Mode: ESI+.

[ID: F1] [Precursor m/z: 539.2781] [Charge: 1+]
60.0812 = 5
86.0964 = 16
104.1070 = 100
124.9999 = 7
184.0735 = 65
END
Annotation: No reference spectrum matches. No formula scored well. By mass alone: 104.1070 C5H14NO+, 86.0964 C5H12N+. Possible markers: 104.1070 (choline). Elutes at 321 s.

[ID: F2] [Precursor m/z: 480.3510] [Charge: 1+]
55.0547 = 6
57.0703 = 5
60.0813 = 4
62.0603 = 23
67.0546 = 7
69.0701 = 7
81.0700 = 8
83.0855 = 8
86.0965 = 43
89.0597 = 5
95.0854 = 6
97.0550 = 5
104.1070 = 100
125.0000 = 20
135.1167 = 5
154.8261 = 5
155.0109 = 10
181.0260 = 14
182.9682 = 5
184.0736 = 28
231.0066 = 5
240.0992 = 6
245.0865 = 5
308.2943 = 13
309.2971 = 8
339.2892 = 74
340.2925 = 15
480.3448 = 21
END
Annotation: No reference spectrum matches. No formula scored well. By mass alone: 104.1070 C5H14NO+, 95.0854 C7H11+, 86.0965 C5H12N+, 83.0855 C6H11+, 81.0700 C6H9+, 69.0701 C5H9+, 67.0546 C5H7+, 62.0603 C2H8NO+, 55.0547 C4H7+. Possible markers: 104.1070 (choline). Elutes at 327 s.

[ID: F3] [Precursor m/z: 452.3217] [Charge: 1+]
55.0546 = 5 (C4H7+)
57.0703 = 17 (C4H9+ from *CCCC)
71.0857 = 8 (C5H11+)
83.0855 = 9 (C6H11+)
85.1011 = 8 (C6H13+)
89.0597 = 100 (C4H9O2+)
90.0630 = 4
101.0961 = 10 (C6H13O+ from *CCOCCCC)
107.0702 = 18 (C4H11O3+)
111.0440 = 12 (C6H7O2+)
133.0860 = 9 (C6H13O3+)
145.1223 = 61 (C8H17O2+ from *CCOCCOCCCC)
146.1258 = 5
155.0702 = 91 (C8H11O3+)
156.0736 = 5
157.0858 = 16 (C8H13O3+)
163.1327 = 85 (C8H19O3+ from *OCCOCCOCCCC)
164.1363 = 8
173.0809 = 12 (C8H13O4+)
217.1069 = 28 (C10H17O5+)
218.1100 = 4
239.1489 = 3
255.1589 = 19
261.1328 = 8
273.1689 = 8
317.1954 = 41
318.1992 = 7
END
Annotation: [M+NH4]+ of C22H42O8, probably Bis[2-(2-butoxyethoxy)ethyl] hexandioate, CCCCOCCOCCOC(=O)CCCCC(=O)OCCOCCOCCCC. Estimated probability 0.71. Elutes at 328 s.
Ranked candidates for C22H42O8 [M+NH4]+: Bis[2-(2-butoxyethoxy)ethyl] hexandioate, CCCCOCCOCCOC(=O)CCCCC(=O)OCCOCCOCCCC (0.71); none of these (0.29)

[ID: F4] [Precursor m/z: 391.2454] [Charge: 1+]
57.0703 = 10 (C4H9+)
71.0857 = 13 (C5H11+)
149.0233 = 100 (C8H5O3+)
150.0266 = 9
167.0339 = 10 (C8H7O4+)
391.2451 = 33 (C21H36NaO5+ (precursor))
END
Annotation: Best ion formula, uncertain: C21H36NaO5+. The call may need more than this one scan. Estimated probability 0.64. Elutes at 330 s.
Ranked candidates for C21H36O5 [M+Na]+: 1,2r-diacetoxy-4r-hydroxy-n-heptadeca-16-yne, C#CCCCCCCCCCCCC(O)CC(COC(C)=O)OC(C)=O (0.05); [(2R,4R)-2-acetyloxy-1-hydroxyheptadec-16-yn-4-yl] acetate, C#CCCCCCCCCCCCC(CC(CO)OC(C)=O)OC(C)=O (0.05); none of these (0.90)

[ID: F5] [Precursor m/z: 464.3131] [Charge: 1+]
58.0655 = 7 (C3H8N+)
62.0604 = 10 (C2H8NO+)
67.0545 = 11 (C5H7+)
69.0702 = 6 (C5H9+)
81.0699 = 6 (C6H9+)
83.0854 = 6 (C6H11+)
84.0444 = 24 (C4H6NO+)
84.0808 = 11 (C5H10N+)
86.8812 = 5
90.9765 = 8
95.0854 = 9 (C7H11+)
98.9839 = 9 (H4O4P+)
130.0500 = 90 (C5H8NO3+)
152.8367 = 6
155.0101 = 13 (C3H8O5P+)
200.0705 = 6
281.1383 = 6
292.2992 = 100 (C20H38N+)
293.3029 = 23
310.3101 = 71 (C20H40NO+)
311.3137 = 13
353.8930 = 6
369.2007 = 6
390.2762 = 11 (C20H41NO4P+ (C3H6O2 lost))
446.3031 = 11 (C23H45NO5P+ (H2O lost))
447.3068 = 7
457.6852 = 8
464.3120 = 18 (C23H47NO6P+ (precursor))
END
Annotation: Likely the lipid LPE O-18:2 (C23H46NO6P, [M+H]+). Estimated probability 0.84. Elutes at 330 s.

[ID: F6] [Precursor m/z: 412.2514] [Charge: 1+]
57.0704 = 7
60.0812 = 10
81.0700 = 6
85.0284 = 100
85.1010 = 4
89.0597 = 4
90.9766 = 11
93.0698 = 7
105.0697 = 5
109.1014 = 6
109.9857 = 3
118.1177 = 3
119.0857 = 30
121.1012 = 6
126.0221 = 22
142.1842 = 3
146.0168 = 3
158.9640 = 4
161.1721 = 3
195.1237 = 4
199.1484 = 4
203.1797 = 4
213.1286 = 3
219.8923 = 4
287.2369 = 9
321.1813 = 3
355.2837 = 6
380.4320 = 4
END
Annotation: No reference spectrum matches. Ranked ion formulas (unconfirmed): C22H38NO4S+, score 0.81. The first would be C22H37NO4S as [M+H]+. Under C22H38NO4S+: main product ions: 287.2369 C20H31O+, 203.1797 C15H23+, 126.0221 C2H8NO3S+, 121.1012 C9H13+, 119.0857 C9H11+, 109.1014 C8H13+, 105.0697 C8H9+, 93.0698 C7H9+, 85.0284 C4H5O2+, 81.0700 C6H9+, 60.0812 C3H10N+, 57.0704 C4H9+. Elutes at 335 s.

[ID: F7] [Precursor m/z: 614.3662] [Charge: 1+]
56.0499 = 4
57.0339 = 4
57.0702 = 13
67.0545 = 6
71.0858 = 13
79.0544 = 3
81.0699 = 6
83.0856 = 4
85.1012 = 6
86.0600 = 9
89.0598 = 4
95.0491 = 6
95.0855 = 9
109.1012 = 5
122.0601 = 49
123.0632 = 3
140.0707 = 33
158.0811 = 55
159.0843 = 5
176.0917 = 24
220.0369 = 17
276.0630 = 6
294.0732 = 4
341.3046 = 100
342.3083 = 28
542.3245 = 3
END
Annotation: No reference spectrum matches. Ranked ion formulas (unconfirmed): C33H53NNaO8+, score 0.16. By mass alone: 158.0811 C7H12NO3+, 140.0707 C7H10NO2+, 122.0601 C7H8NO+, 109.1012 C8H13+, 95.0855 C7H11+, 95.0491 C6H7O+, 86.0600 C4H8NO+, 85.1012 C6H13+, 81.0699 C6H9+, 71.0858 C5H11+, 67.0545 C5H7+, 57.0702 C4H9+. Elutes at 339 s.

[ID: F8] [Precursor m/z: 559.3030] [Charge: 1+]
55.0546 = 17 (C4H7+)
57.0339 = 15 (C3H5O+)
67.0545 = 45 (C5H7+)
69.0701 = 17 (C5H9+)
79.0543 = 33 (C6H7+)
81.0699 = 52 (C6H9+)
83.0856 = 12 (C6H11+)
90.9766 = 20
91.0542 = 46 (C7H7+)
93.0698 = 36 (C7H9+)
95.0854 = 38 (C7H11+)
98.9841 = 18 (H4O4P+)
104.1070 = 17
105.0700 = 22 (C8H9+)
107.0855 = 18 (C8H11+)
109.1011 = 11 (C8H13+)
119.0856 = 19 (C9H11+)
121.1012 = 23 (C9H13+)
129.0547 = 11 (C6H9O3+)
129.0699 = 13 (C10H9+)
131.0856 = 20 (C10H11+)
133.1012 = 20 (C10H13+)
145.1013 = 22 (C11H13+)
155.0103 = 25 (C3H8O5P+)
159.1166 = 14 (C12H15+)
288.9223 = 12
387.2890 = 100 (C25H39O3+)
388.2925 = 28
END
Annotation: A weak lead: LPG 22:5, C28H47O9P, [M+H]+. Estimated probability 0.65. Elutes at 339 s.

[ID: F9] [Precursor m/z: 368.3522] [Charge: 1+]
55.0547 = 3
69.0701 = 5 (C5H9+)
81.0698 = 3
83.0856 = 5 (C6H11+)
95.0854 = 4
309.2785 = 100 (C20H37O2+ (C3H9N lost))
310.2816 = 19
324.3244 = 4
368.3518 = 39 (C23H46NO2+ (precursor))
END
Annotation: A weak lead: FA 18:1 ester of choline, C23H46NO2, [M]+. Estimated probability 0.64. Elutes at 340 s.

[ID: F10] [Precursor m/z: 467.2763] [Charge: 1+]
57.0703 = 39 (C4H9+)
64.9777 = 13
69.0701 = 10 (C5H9+)
71.0857 = 36 (C5H11+)
81.0699 = 7 (C6H9+)
83.0855 = 18 (C6H11+)
85.1012 = 36 (C6H13+)
89.0597 = 65 (C4H9O2+)
90.9764 = 8
95.0856 = 12 (C7H11+)
97.1012 = 11 (C7H13+)
109.1010 = 10 (C8H13+)
111.1169 = 9 (C8H15+)
128.9535 = 16
133.0861 = 36 (C6H13O3+)
135.8623 = 7
155.0103 = 44 (C3H8O5P+)
194.9863 = 8
210.7708 = 8
255.2489 = 7
262.9222 = 9
283.1747 = 18
313.2734 = 100 (C19H37O3+)
314.2762 = 22
355.1389 = 8
394.6621 = 8
408.2562 = 7
426.8916 = 8
END
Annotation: Best ion formula, uncertain: C22H44O8P+. Another ion of the same compound would help confirm this. Estimated probability 0.67. Elutes at 340 s.

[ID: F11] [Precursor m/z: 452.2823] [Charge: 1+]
57.0703 = 6 (C4H9+)
69.0702 = 12 (C5H9+)
71.0857 = 10 (C5H11+)
74.0061 = 23 (C2H4NS+)
81.0700 = 14 (C6H9+)
85.0285 = 9 (C4H5O2+)
85.1011 = 9 (C6H13+)
89.0597 = 60
90.9766 = 19
93.0698 = 6 (C7H9+)
95.0854 = 20 (C7H11+)
105.0699 = 17 (C8H9+)
107.0855 = 7 (C8H11+)
109.1012 = 15 (C8H13+)
120.0115 = 12 (C3H6NO2S+)
121.1014 = 8 (C9H13+)
123.1169 = 7 (C9H15+)
133.0861 = 16
142.1053 = 6
155.0100 = 8
162.0218 = 100 (C5H8NO3S+)
163.1477 = 6 (C12H19+)
175.1266 = 6
180.0322 = 6 (C5H10NO4S+)
190.2371 = 6
263.2379 = 6 (C18H31O+)
361.8503 = 6
366.2516 = 6
END
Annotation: Best ion formula, uncertain: C25H42NO4S+. A better scan would help confirm this. Estimated probability 0.72. Elutes at 341 s.
Ranked candidates for C25H41NO4S [M+H]+: CC(=O)NC(CS(=O)CC=C(C)CCC=C(C)CCC=C(C)CCC=C(C)C)C(=O)O (0.33); none of these (0.67)

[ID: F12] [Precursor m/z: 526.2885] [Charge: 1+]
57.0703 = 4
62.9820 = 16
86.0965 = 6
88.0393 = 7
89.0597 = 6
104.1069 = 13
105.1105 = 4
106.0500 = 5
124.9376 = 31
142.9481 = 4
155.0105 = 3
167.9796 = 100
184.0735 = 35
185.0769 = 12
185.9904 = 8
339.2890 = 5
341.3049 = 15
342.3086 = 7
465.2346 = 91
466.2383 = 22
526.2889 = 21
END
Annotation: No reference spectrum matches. No formula scored well. By mass alone: 106.0500 C3H8NO3+, 104.1069 C5H14NO+, 89.0597 C4H9O2+, 88.0393 C3H6NO2+, 86.0965 C5H12N+. Elutes at 347 s.

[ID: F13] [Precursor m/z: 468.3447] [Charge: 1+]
57.0703 = 4 (C4H9+)
62.0604 = 19 (C2H8NO+)
71.0857 = 4
75.0442 = 10 (C3H7O2+)
85.1011 = 3
89.0597 = 100
90.0631 = 4
98.9841 = 4 (H4O4P+)
133.0860 = 57
177.1121 = 14
195.1228 = 3
239.1487 = 3
283.1747 = 44
284.1782 = 6
END
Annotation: A weak lead: LPE O-18:0, C23H50NO6P, [M+H]+. Estimated probability 0.58. Elutes at 354 s.

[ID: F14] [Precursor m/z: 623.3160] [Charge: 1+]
57.0339 = 5 (C3H5O+)
57.0703 = 27 (C4H9+)
67.0545 = 5 (C5H7+)
71.0858 = 20 (C5H11+)
81.0700 = 7 (C6H9+)
83.0856 = 6 (C6H11+)
85.1012 = 12 (C6H13+)
95.0855 = 15 (C7H11+)
97.1011 = 7 (C7H13+)
109.1013 = 10 (C8H13+)
120.9661 = 7
123.1164 = 5 (C9H15+)
176.9925 = 30 (C3H7NaO5P+)
184.0733 = 18 (C9H12O4+•)
195.0031 = 9 (C3H9NaO6P+)
203.0528 = 25 (C6H12NaO6+)
265.0081 = 52 (C6H11NaO8P+)
266.0119 = 5
283.0186 = 100 (C6H13NaO9P+)
284.0222 = 5
341.3048 = 79 (C21H41O3+)
342.3078 = 19
357.0554 = 4 (C9H19NaO11P+)
381.2980 = 8 (C21H42NaO4+)
443.2529 = 54 (C21H41NaO6P+)
444.2572 = 11
461.2631 = 7 (C21H43NaO7P+)
623.3151 = 9 (C27H53NaO12P+ (precursor))
END
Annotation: Likely the lipid LPI 18:0 (C27H53O12P, [M+Na]+). Estimated probability 0.76. Elutes at 356 s.

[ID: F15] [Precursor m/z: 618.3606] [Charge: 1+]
57.0703 = 11 (C4H9+)
71.0857 = 9 (C5H11+)
81.0700 = 5 (C6H9+)
83.0856 = 4 (C6H11+)
85.1012 = 6 (C6H13+)
95.0854 = 8 (C7H11+)
97.1011 = 5 (C7H13+)
98.9840 = 9 (H4O4P+)
109.1011 = 4 (C8H13+)
155.0104 = 27 (C3H8O5P+)
341.3047 = 100 (C21H41O3+)
342.3081 = 24
END
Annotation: Likely the lipid LPI 18:0 (C27H53O12P, [M+NH4]+). Estimated probability 0.79. Elutes at 356 s.

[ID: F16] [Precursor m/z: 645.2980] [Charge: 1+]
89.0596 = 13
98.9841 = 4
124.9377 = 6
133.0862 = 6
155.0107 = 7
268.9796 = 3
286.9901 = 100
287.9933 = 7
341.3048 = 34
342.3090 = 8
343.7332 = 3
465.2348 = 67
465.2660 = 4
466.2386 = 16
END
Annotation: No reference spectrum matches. No formula scored well. Precursor loses C6H12O6 to 465.2348. By mass alone: 133.0862 C6H13O3+, 89.0596 C4H9O2+. Elutes at 356 s.

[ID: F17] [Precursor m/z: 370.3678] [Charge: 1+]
90.9766 = 5
311.2943 = 100 (C20H39O2+ (C3H9N lost))
312.2978 = 24
370.3678 = 35 (C23H48NO2+ (precursor))
END
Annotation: [M]+ of C23H48NO2; probably Choline stearate, CCCCCCCCCCCCCCCCCC(=O)OCC[N+](C)(C)C or a near isomer. Class: Organonitrogen compounds. Estimated probability 0.79. Elutes at 360 s.
Ranked candidates for C23H48NO2 [M]+: Choline stearate, CCCCCCCCCCCCCCCCCC(=O)OCC[N+](C)(C)C (0.79); none of these (0.21)

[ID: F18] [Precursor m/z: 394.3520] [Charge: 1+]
57.0703 = 56 (C4H9+)
67.0545 = 15 (C5H7+)
69.0701 = 17 (C5H9+)
71.0858 = 27 (C5H11+)
81.0699 = 20 (C6H9+)
83.0857 = 8 (C6H11+)
85.0648 = 29 (C5H9O+)
85.1011 = 23 (C6H13+)
89.0596 = 100
91.0541 = 11 (C7H7+)
95.0854 = 17 (C7H11+)
105.0699 = 10 (C8H9+)
119.0857 = 17 (C9H11+)
121.1014 = 17 (C9H13+)
131.0855 = 11 (C10H11+)
133.0862 = 57
135.1177 = 8 (C10H15+)
149.0231 = 20
151.0968 = 8 (C6H15O4+)
161.1322 = 9 (C12H17+)
171.1167 = 10
177.1122 = 13
195.1229 = 83 (C8H19O5+)
196.1267 = 10
199.1483 = 9
269.2259 = 13
287.2371 = 20
377.3258 = 16 (C21H45O5+ (NH3 lost))
END
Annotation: C21H48NO5+; most likely C21H44O5 as [M+NH4]+. No structure assigned. Class: Organooxygen compounds. Estimated probability 0.90. Elutes at 370 s.
Ranked candidates for C21H44O5 [M+NH4]+: 2-[2-[2-(2-tridecoxyethoxy)ethoxy]ethoxy]ethanol, CCCCCCCCCCCCCOCCOCCOCCOCCO (0.30); 2-[2-[2-[2-(11-methyldodecoxy)ethoxy]ethoxy]ethoxy]ethanol, CC(C)CCCCCCCCCCOCCOCCOCCOCCO (0.05); none of these (0.65)

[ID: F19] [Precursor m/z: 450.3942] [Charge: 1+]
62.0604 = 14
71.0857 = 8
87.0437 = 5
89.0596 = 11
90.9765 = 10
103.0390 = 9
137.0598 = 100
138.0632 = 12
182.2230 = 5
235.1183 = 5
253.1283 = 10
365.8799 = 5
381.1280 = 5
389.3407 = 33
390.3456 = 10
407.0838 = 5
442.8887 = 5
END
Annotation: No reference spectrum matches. Ranked ion formulas (unconfirmed): C28H52NO3+, score 0.85. The first would be C28H51NO3 as [M+H]+. Under C28H52NO3+: main product ions: 389.3407 C26H45O2+, 137.0598 C8H9O2+, 103.0390 C4H7O3+, 87.0437 C4H7O2+, 71.0857 C5H11+, 62.0604 C2H8NO+. Elutes at 373 s.

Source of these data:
Species: Mus sp.
MS platform: Q Exactive
Preparation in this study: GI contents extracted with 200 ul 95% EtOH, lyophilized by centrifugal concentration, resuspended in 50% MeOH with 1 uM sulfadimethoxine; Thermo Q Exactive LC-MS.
Material: small intestine lumen contents
Title: Mice GI lumen contents
